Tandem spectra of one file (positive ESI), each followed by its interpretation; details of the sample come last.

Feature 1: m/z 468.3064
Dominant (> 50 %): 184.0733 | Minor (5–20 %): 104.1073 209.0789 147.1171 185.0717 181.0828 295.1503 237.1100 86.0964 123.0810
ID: Fragments with one fitting formula: 147.1171 C11H15+, 123.0810 C8H11O+, 104.1073 C5H14NO+, 86.0964 C5H12N+. Commonly read as 104.1073 (choline), though other structures fit. No formula scored well. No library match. Eluted at 5.9 min.

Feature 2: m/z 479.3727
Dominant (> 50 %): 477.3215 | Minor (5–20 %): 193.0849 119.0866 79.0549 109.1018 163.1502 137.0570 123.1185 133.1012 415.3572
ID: Fragments with one fitting formula: 133.1012 C10H13+, 109.1018 C8H13+, 79.0549 C6H7+. No formula scored well. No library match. Eluted at 7.4 min.

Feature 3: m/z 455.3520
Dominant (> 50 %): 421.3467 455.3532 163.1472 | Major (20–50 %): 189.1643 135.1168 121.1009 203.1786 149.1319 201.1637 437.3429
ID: Losses from the precursor: H2O to 437.3429. The ion is C30H47O3+. Eluted at 7.9 min.

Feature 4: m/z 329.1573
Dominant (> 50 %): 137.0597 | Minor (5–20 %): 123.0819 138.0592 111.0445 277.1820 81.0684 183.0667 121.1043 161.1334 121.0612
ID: Tentative composition C14H26NaO7+. The call may need more than this one scan. Eluted at 6.0 min.

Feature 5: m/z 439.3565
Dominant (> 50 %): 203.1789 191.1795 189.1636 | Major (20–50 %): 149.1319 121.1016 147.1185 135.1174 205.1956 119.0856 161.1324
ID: The ion is C30H47O2+. Likely class: Prenol lipids. Eluted at 7.7 min.

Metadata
Organism: Ceratotherium simum simum
Mass spectrometer: maXis
Preparation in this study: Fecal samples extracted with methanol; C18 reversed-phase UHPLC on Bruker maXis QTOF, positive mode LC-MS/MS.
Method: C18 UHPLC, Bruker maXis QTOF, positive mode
Material: feces
Extract: methanol
Study: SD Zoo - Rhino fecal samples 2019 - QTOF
